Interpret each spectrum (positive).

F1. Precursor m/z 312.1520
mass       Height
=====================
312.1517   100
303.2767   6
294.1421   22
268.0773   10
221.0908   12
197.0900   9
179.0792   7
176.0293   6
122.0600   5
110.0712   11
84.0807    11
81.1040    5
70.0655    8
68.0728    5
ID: Precursor loses H2O to 294.1421. Low-mass fragments fit 110.0712 C5H8N3+, 84.0807 C5H10N+, 70.0655 C4H8N+. tR 20 s.

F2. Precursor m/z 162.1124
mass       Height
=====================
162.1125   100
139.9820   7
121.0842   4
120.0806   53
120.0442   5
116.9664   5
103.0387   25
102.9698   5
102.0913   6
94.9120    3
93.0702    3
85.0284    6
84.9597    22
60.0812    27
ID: Ion formula C7H16NO3+; adduct and structure open. tR 30 s.

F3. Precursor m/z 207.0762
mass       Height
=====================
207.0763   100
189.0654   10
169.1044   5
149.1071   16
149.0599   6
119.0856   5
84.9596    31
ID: Precursor loses H2O to 189.0654. Low-mass fragments fit 119.0856 C9H11+. tR 68 s.

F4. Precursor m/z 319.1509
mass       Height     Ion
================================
319.1516   63         C14H19N6O3+ precursor
302.1247   42         C14H16N5O3+
285.9984   8
277.1285   100        C13H17N4O3+
259.1179   14         C13H15N4O2+
231.0759   10         C12H11N2O3+
99.9004    8
62.0503    6
ID: Tentative composition C14H19N6O3+. Estimated probability 0.77. tR 115 s.

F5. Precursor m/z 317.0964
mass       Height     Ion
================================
184.0232   6
182.0427   39
158.0437   100
156.0632   27         C5H11NNaO3+
113.1280   6
ID: Likely formula C11H14N6O4 ([M+Na]+, ion C11H14N6NaO4+). Estimated probability 0.83. tR 122 s.

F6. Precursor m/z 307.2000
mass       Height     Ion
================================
307.2003   5          C17H27N2O3+ precursor
247.1799   22         C15H23N2O+
183.1204   4
182.1172   100        C10H16NO2+
164.1066   5          C10H14NO+
126.0911   5          C7H12NO+
122.0962   44         C8H12N+
84.0808    5          C5H10N+
ID: Tentative composition C17H27N2O3+. Estimated probability 0.51. tR 128 s.

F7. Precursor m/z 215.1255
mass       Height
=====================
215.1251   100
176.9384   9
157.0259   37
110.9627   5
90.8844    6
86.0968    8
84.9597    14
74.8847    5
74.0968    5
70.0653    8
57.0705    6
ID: Low-mass fragments fit 86.0968 C5H12N+, 74.0968 C4H12N+, 70.0653 C4H8N+, 57.0705 C4H9+. tR 130 s.

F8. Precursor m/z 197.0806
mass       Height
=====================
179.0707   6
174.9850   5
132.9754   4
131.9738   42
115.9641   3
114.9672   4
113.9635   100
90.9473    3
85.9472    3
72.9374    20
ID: Reads as inorganic or metal-containing ion. A better scan would help confirm this. Estimated probability 0.78. tR 133 s.

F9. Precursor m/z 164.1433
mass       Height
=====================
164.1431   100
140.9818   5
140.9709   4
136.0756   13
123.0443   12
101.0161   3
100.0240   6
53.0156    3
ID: Unknown. tR 133 s.

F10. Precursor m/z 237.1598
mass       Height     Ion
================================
237.1602   81         C13H21N2O2+ precursor
196.1519   7
195.1487   100        C11H19N2O+
178.1227   17         C11H16NO+
112.0760   6          C6H10NO+
70.0654    15         C4H8N+
ID: Likely formula C13H20N2O2 ([M+H]+, ion C13H21N2O2+). Estimated probability 0.78. tR 155 s.
Chance of each structure for C13H20N2O2 [M+H]+: 8% CC(=O)N1CCCC1c1nc(C(C)(C)C)co1 (in silico); 4% CC(=O)N1C=C(C2CCCN2C(C)=O)CCC1; 88% something else

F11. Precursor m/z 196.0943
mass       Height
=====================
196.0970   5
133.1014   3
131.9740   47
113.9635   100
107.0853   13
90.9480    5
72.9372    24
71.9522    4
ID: Reads as inorganic or metal-containing ion. Estimated probability 0.80. tR 157 s.

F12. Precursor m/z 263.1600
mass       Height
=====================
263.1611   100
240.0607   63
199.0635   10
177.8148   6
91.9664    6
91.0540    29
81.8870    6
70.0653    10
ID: Low-mass fragments fit 70.0653 C4H8N+. tR 178 s.

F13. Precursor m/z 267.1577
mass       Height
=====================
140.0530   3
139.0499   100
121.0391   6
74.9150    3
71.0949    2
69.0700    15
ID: Low-mass fragments fit 69.0700 C5H9+. tR 185 s.

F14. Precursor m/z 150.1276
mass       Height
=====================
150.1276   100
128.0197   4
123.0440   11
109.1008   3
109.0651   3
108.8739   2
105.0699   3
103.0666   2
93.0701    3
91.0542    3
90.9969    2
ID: Tentative composition C10H16N+. tR 191 s.

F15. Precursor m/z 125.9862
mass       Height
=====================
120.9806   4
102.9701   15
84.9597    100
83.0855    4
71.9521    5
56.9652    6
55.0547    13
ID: Likely calcium adduct ion: CaC3H4NO2+. Estimated probability 0.65. tR 192 s.

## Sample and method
Source: Rattus norvegicus
MS platform: Q Exactive
Material: cecum
Extract: 50% MeOH
Method: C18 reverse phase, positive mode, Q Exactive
Setting: site NY
Title: CMI - SEED - Cecum Metabolomics
Accession: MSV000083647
